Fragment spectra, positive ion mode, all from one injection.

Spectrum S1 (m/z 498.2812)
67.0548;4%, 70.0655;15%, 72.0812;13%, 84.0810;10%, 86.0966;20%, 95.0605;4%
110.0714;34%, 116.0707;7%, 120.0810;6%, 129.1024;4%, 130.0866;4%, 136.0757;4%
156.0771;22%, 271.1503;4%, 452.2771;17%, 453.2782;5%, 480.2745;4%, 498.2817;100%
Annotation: Candidate ion formulas, none certain: C24H40N3O8+ 0.64; C25H44N3O3S2+ 0.12. The first would be C24H39N3O8 as [M+H]+. Under C24H40N3O8+: assigned ions: 452.2771 C23H38N3O6+, 271.1503 C9H23N2O7+, 156.0771 C6H10N3O2+, 136.0757 C8H10NO+, 130.0866 C6H12NO2+, 129.1024 C6H13N2O+, 120.0810 C8H10N+, 116.0707 C5H10NO2+, 110.0714 C5H8N3+, 95.0605 C5H7N2+, 86.0966 C5H12N+, 84.0810 C5H10N+, 72.0812 C4H10N+, 70.0655 C4H8N+, 67.0548 C5H7+. Losses from the precursor: CH2O2 to 452.2771. RT = 138 s

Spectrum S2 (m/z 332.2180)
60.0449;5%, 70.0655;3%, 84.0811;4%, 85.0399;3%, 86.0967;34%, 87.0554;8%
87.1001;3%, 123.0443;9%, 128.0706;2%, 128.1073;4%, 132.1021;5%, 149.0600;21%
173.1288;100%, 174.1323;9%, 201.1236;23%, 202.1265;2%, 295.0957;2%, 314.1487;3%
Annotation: [M+H]+ of C15H29N3O5; a weak lead is Ser-Ile-Leu, CCC(C)C(NC(=O)C(N)CO)C(=O)NC(CC(C)C)C(=O)O or something close to it. Class: Carboxylic acids and derivatives. RT = 139 s.
Candidates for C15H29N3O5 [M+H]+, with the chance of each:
0.16 Ser-Ile-Ile, CCC(C)C(NC(=O)C(NC(=O)C(N)CO)C(C)CC)C(=O)O
0.10 Ser-Ile-Leu, CCC(C)C(NC(=O)C(N)CO)C(=O)NC(CC(C)C)C(=O)O
0.04 Ser-Leu-Leu, CC(C)CC(NC(=O)C(CC(C)C)NC(=O)C(N)CO)C(=O)O
0.04 Ser-Leu-Ile, CCC(C)C(NC(=O)C(CC(C)C)NC(=O)C(N)CO)C(=O)O
0.66 other
Assigned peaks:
201.1236 C9H17N2O3+
173.1288 C8H17N2O2+
149.0600 C9H9O2+
132.1021 C6H14NO2+
123.0443 C7H7O2+
87.0554 C3H7N2O+
86.0967 C5H12N+
60.0449 C2H6NO+

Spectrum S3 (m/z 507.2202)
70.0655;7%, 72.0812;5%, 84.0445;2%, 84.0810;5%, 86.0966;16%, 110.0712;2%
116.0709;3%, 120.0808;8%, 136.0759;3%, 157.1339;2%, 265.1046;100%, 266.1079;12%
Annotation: Candidate ion formulas, none certain: C21H35N2O12+ 0.13. By mass alone: 120.0808 C8H10N+, 86.0966 C5H12N+, 84.0810 C5H10N+, 70.0655 C4H8N+. Often a marker: 86.0966 (leucine or isoleucine immonium); isomers are possible. RT = 140 s

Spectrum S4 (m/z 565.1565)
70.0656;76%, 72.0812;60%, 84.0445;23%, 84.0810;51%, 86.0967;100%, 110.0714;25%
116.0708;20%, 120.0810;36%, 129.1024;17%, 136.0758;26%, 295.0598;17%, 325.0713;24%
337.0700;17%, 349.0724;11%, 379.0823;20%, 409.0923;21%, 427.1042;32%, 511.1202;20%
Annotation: By mass alone: 120.0810 C8H10N+, 116.0708 C5H10NO2+, 86.0967 C5H12N+, 84.0810 C5H10N+, 84.0445 C4H6NO+, 72.0812 C4H10N+, 70.0656 C4H8N+. Often a marker: 120.0810 (phenylalanine immonium), 86.0967 (leucine or isoleucine immonium), 84.0810 (lysine or pipecolate immonium); isomers are possible. RT = 138 s

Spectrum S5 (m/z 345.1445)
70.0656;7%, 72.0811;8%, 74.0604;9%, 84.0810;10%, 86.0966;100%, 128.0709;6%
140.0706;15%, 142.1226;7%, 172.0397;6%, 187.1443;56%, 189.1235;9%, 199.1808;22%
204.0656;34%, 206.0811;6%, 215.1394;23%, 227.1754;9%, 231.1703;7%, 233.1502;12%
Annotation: Tentative composition C16H22N2NaO5+. This scan alone may not settle the call. RT = 137 s.
Assigned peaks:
215.1394 C10H19N2O3+
206.0811 C11H12NO3+
204.0656 C11H10NO3+
189.1235 C8H17N2O3+
187.1443 C9H19N2O2+
172.0397 C10H6NO2+
142.1226 C8H16NO+
140.0706 C7H10NO2+
128.0709 C6H10NO2+
86.0966 C5H12N+
84.0810 C5H10N+
74.0604 C3H8NO+
72.0811 C4H10N+
70.0656 C4H8N+

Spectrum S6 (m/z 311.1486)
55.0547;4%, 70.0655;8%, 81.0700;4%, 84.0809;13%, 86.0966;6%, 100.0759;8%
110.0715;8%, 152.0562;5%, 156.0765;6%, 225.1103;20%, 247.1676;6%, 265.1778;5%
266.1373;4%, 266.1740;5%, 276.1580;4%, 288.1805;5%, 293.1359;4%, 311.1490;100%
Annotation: By mass alone: 156.0765 C6H10N3O2+, 100.0759 C5H10NO+, 86.0966 C5H12N+, 84.0809 C5H10N+, 81.0700 C6H9+, 70.0655 C4H8N+, 55.0547 C4H7+. Often a marker: 86.0966 (leucine or isoleucine immonium), 84.0809 (lysine or pipecolate immonium), 70.0655 (proline immonium); isomers are possible. RT = 142 s

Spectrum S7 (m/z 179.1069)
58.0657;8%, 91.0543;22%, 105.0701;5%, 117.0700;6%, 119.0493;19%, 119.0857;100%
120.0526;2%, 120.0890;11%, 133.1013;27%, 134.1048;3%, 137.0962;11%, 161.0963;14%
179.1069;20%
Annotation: C11H15O2+; most likely C11H14O2 as [M+H]+. No structure assigned. RT = 140 s.
Assigned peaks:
179.1069 C11H15O2+ precursor
161.0963 C11H13O+ (loss of H2O)
137.0962 C9H13O+ (loss of C2H2O)
119.0857 C9H11+ (loss of C2H4O2)
119.0493 C8H7O+ (loss of C3H8O)
117.0700 C9H9+ (loss of C2H6O2)
105.0701 C8H9+ (loss of C3H6O2)
91.0543 C7H7+ (loss of C4H8O2)

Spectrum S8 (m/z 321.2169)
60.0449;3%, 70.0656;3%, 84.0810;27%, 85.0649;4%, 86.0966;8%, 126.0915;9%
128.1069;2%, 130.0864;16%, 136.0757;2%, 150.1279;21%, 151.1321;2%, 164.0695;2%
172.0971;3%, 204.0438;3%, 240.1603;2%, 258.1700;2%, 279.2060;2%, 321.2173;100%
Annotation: Tentative composition C18H29N2O3+. This scan alone may not settle the call. RT = 136 s.
Assigned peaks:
321.2173 C18H29N2O3+ precursor
279.2060 C16H27N2O2+ (loss of C2H2O)
240.1603 C13H22NO3+ (loss of C5H7N)
172.0971 C8H14NO3+
150.1279 C10H16N+
136.0757 C8H10NO+
130.0864 C6H12NO2+
128.1069 C7H14NO+
126.0915 C7H12NO+
86.0966 C5H12N+
85.0649 C5H9O+
84.0810 C5H10N+
70.0656 C4H8N+
60.0449 C2H6NO+

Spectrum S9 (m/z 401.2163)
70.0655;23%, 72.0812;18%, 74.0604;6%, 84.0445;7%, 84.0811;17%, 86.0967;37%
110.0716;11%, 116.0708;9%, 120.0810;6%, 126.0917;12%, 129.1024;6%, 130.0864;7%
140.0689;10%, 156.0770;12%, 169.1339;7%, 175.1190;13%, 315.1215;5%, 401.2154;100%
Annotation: By mass alone: 169.1339 C9H17N2O+, 126.0917 C7H12NO+, 120.0810 C8H10N+, 116.0708 C5H10NO2+, 86.0967 C5H12N+, 84.0811 C5H10N+, 84.0445 C4H6NO+, 74.0604 C3H8NO+, 72.0812 C4H10N+, 70.0655 C4H8N+. Often a marker: 120.0810 (phenylalanine immonium), 86.0967 (leucine or isoleucine immonium), 84.0811 (lysine or pipecolate immonium); isomers are possible. RT = 143 s

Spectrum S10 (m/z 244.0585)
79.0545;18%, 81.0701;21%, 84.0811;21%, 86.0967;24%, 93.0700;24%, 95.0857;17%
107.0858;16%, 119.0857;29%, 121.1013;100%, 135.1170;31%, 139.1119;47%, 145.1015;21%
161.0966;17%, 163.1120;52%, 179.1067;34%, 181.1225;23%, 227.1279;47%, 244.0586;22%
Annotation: Tentative composition C11H11NNaO4+. This ion alone may not settle the call. Much of the strong signal is not assigned to this ion. RT = 143 s

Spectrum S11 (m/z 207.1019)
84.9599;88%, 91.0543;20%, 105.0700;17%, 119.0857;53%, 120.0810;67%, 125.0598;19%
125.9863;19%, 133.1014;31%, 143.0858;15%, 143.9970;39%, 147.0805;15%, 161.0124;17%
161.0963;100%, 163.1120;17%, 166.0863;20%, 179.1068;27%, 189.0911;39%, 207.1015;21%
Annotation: Losses from the precursor: H2O to 189.0911, CO to 179.1068, CO2 to 163.1120, CH2O2 to 161.0963. By mass alone: 143.0858 C11H11+, 119.0857 C9H11+, 105.0700 C8H9+, 91.0543 C7H7+. Often a marker: 91.0543 (benzyl or tropylium); isomers are possible. RT = 140 s

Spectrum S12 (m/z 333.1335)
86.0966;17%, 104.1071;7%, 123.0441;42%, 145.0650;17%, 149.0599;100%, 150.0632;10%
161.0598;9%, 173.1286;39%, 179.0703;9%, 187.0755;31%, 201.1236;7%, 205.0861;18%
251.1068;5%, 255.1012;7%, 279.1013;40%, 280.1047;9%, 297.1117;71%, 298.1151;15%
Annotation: Losses from the precursor: 2 H2O to 297.1117, 3 H2O to 279.1013, C6H10O4 to 187.0755. By mass alone: 104.1071 C5H14NO+, 86.0966 C5H12N+. Often a marker: 86.0966 (leucine or isoleucine immonium); isomers are possible. RT = 134 s

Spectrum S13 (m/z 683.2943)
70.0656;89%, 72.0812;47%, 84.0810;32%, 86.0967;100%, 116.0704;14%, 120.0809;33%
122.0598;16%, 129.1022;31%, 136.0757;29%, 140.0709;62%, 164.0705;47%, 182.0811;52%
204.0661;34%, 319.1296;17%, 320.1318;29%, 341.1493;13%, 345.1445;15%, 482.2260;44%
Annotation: By mass alone: 140.0709 C7H10NO2+, 120.0809 C8H10N+, 116.0704 C5H10NO2+, 86.0967 C5H12N+, 84.0810 C5H10N+, 72.0812 C4H10N+, 70.0656 C4H8N+. Often a marker: 120.0809 (phenylalanine immonium), 86.0967 (leucine or isoleucine immonium), 84.0810 (lysine or pipecolate immonium); isomers are possible. RT = 143 s

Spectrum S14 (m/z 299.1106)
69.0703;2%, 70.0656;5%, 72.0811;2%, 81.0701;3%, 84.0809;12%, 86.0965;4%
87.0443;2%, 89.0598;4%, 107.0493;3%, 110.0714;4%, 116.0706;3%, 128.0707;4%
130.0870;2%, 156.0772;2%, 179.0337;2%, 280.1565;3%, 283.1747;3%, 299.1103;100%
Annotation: By mass alone: 130.0870 C6H12NO2+, 116.0706 C5H10NO2+, 89.0598 C4H9O2+, 87.0443 C4H7O2+, 86.0965 C5H12N+, 84.0809 C5H10N+, 81.0701 C6H9+, 72.0811 C4H10N+, 70.0656 C4H8N+, 69.0703 C5H9+. Often a marker: 89.0598 (polyethylene glycol unit), 86.0965 (leucine or isoleucine immonium), 84.0809 (lysine or pipecolate immonium); isomers are possible. RT = 143 s

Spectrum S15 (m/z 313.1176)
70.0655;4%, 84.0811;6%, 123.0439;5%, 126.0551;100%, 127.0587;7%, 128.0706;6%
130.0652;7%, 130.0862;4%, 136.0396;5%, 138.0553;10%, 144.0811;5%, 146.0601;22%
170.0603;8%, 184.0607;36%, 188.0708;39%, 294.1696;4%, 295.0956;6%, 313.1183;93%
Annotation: [M+H]+ of C17H16N2O4; best candidate, uncertain: Calipyridone C, Cc1cc(O)cc(=O)n1C(Cc1c[nH]c2ccccc12)C(=O)O. RT = 138 s.
Candidates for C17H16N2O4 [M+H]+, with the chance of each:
0.51 Calipyridone C, Cc1cc(O)cc(=O)n1C(Cc1c[nH]c2ccccc12)C(=O)O
0.03 2-(2,6-dihydroxyanilino)-3-(1H-indol-3-yl)propanoic acid, O=C(O)C(Cc1c[nH]c2ccccc12)Nc1c(O)cccc1O
0.46 other
Assigned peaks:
313.1183 C17H17N2O4+ precursor
188.0708 C11H10NO2+
184.0607 C8H10NO4+
170.0603 C11H8NO+
146.0601 C9H8NO+
144.0811 C10H10N+
138.0553 C7H8NO2+
136.0396 C7H6NO2+
130.0652 C9H8N+
128.0706 C6H10NO2+
126.0551 C6H8NO2+
123.0439 C7H7O2+
84.0811 C5H10N+

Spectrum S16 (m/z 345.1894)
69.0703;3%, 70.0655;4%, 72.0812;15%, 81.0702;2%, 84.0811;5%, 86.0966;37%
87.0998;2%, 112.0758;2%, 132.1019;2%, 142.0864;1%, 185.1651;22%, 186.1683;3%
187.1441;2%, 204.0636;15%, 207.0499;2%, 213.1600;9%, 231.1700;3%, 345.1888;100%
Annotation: By mass alone: 86.0966 C5H12N+, 84.0811 C5H10N+, 72.0812 C4H10N+, 70.0655 C4H8N+, 69.0703 C5H9+. Often a marker: 86.0966 (leucine or isoleucine immonium); isomers are possible. RT = 144 s

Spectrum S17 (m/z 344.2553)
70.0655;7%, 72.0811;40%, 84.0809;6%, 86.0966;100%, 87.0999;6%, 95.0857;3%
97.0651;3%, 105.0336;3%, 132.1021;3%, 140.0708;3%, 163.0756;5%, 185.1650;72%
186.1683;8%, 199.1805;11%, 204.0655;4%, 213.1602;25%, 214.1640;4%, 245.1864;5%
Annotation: [M+H]+ of C17H33N3O4; a weak lead is Val-Leu-Ile, CCC(C)C(NC(=O)C(CC(C)C)NC(=O)C(N)C(C)C)C(=O)O or something close to it. Class: Polypeptides. RT = 141 s.
Candidates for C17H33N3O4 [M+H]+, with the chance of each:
0.06 Val-Ile-Ile, CCC(C)C(NC(=O)C(NC(=O)C(N)C(C)C)C(C)CC)C(=O)O
0.04 Val-Ile-Leu, CCC(C)C(NC(=O)C(N)C(C)C)C(=O)NC(CC(C)C)C(=O)O
0.03 Val-Leu-Ile, CCC(C)C(NC(=O)C(CC(C)C)NC(=O)C(N)C(C)C)C(=O)O
0.87 other
Assigned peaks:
245.1864 C12H25N2O3+ (loss of C5H9NO)
213.1602 C11H21N2O2+
199.1805 C11H23N2O+
185.1650 C10H21N2O+
163.0756 C10H11O2+
86.0966 C5H12N+
84.0809 C5H10N+
72.0811 C4H10N+
70.0655 C4H8N+

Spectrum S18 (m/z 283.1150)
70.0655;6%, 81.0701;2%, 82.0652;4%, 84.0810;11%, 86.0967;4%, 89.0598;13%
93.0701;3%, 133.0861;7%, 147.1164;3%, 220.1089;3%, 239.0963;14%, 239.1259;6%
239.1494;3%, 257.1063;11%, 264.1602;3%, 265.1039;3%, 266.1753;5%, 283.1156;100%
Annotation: Losses from the precursor: H2O to 265.1039, CO2 to 239.1259. By mass alone: 93.0701 C7H9+, 89.0598 C4H9O2+, 86.0967 C5H12N+, 84.0810 C5H10N+, 82.0652 C5H8N+, 81.0701 C6H9+, 70.0655 C4H8N+. Often a marker: 89.0598 (polyethylene glycol unit), 86.0967 (leucine or isoleucine immonium), 84.0810 (lysine or pipecolate immonium); isomers are possible. RT = 135 s

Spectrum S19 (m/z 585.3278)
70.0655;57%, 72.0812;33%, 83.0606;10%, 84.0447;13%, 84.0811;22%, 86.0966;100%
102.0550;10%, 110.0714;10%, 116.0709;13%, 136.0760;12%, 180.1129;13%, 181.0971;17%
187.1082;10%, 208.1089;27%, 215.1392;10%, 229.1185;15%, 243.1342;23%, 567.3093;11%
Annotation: C26H45N6O9+; most likely C26H44N6O9 as [M+H]+. No structure assigned. This scan alone may not settle the call. RT = 135 s.
Candidates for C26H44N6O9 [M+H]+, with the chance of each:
0.10 CC(C)CC(NC(=O)C1CCCN1C(=O)C(N)CCC(N)=O)C(=O)NC(CCC(=O)O)C(=O)NC(C(=O)O)C(C)C (in silico)
0.90 other
Assigned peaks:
229.1185 C10H17N2O4+
215.1392 C10H19N2O3+
208.1089 C10H14N3O2+
187.1082 C8H15N2O3+
181.0971 C9H13N2O2+
180.1129 C9H14N3O+
136.0760 C8H10NO+
116.0709 C5H10NO2+
110.0714 C5H8N3+
102.0550 C4H8NO2+
86.0966 C5H12N+
84.0811 C5H10N+
84.0447 C4H6NO+
83.0606 C4H7N2+
72.0812 C4H10N+
70.0655 C4H8N+

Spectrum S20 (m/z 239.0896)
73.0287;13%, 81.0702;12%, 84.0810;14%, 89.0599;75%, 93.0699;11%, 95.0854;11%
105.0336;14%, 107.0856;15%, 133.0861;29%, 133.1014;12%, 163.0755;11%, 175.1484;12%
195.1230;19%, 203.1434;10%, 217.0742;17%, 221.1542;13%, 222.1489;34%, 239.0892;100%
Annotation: By mass alone: 107.0856 C8H11+, 95.0854 C7H11+, 93.0699 C7H9+, 89.0599 C4H9O2+, 84.0810 C5H10N+, 81.0702 C6H9+, 73.0287 C3H5O2+. Often a marker: 89.0599 (polyethylene glycol unit), 84.0810 (lysine or pipecolate immonium); isomers are possible. RT = 142 s

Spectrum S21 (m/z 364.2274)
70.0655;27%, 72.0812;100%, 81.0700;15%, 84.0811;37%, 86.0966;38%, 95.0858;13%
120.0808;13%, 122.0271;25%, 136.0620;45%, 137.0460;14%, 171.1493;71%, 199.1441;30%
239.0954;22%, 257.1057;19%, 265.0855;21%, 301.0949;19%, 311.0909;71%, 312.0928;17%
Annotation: By mass alone: 120.0808 C8H10N+, 95.0858 C7H11+, 86.0966 C5H12N+, 84.0811 C5H10N+, 81.0700 C6H9+, 72.0812 C4H10N+, 70.0655 C4H8N+. Often a marker: 86.0966 (leucine or isoleucine immonium), 84.0811 (lysine or pipecolate immonium), 70.0655 (proline immonium); isomers are possible. RT = 142 s

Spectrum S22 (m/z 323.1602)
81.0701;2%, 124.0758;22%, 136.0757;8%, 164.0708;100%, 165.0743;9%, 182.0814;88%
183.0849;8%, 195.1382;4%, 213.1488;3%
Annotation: Tentative composition C16H23N2O5+. RT = 144 s.
Assigned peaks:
182.0814 C9H12NO3+
164.0708 C9H10NO2+
136.0757 C8H10NO+
124.0758 C7H10NO+

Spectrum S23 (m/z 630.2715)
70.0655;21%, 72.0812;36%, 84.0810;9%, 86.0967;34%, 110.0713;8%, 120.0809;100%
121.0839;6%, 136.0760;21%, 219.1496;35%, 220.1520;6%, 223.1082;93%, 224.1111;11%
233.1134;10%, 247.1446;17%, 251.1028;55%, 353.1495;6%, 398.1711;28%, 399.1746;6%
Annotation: By mass alone: 136.0760 C8H10NO+, 120.0809 C8H10N+, 86.0967 C5H12N+, 84.0810 C5H10N+, 72.0812 C4H10N+, 70.0655 C4H8N+. Often a marker: 136.0760 (tyrosine immonium), 120.0809 (phenylalanine immonium), 86.0967 (leucine or isoleucine immonium); isomers are possible. RT = 141 s

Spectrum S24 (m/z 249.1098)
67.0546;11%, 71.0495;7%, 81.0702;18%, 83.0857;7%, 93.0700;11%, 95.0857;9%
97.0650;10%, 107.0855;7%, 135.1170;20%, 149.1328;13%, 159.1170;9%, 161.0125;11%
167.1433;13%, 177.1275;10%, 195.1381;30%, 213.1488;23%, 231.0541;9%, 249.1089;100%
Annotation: By mass alone: 149.1328 C11H17+, 135.1170 C10H15+, 107.0855 C8H11+, 97.0650 C6H9O+, 95.0857 C7H11+, 93.0700 C7H9+, 83.0857 C6H11+, 81.0702 C6H9+, 71.0495 C4H7O+, 67.0546 C5H7+. RT = 139 s

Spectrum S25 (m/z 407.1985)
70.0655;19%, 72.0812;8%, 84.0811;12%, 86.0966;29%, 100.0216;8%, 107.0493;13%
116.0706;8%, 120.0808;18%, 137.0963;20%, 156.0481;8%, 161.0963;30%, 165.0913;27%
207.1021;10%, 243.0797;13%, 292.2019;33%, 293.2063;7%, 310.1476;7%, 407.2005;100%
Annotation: By mass alone: 137.0963 C9H13O+, 120.0808 C8H10N+, 116.0706 C5H10NO2+, 86.0966 C5H12N+, 84.0811 C5H10N+, 72.0812 C4H10N+, 70.0655 C4H8N+. Often a marker: 120.0808 (phenylalanine immonium), 86.0966 (leucine or isoleucine immonium), 84.0811 (lysine or pipecolate immonium); isomers are possible. RT = 139 s

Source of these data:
Sample origin: Mus musculus
MS platform: Q Exactive
Material: feces
Strain: C57BL/6N
Method: C18 UHPLC, Q Exactive, positive mode
Title: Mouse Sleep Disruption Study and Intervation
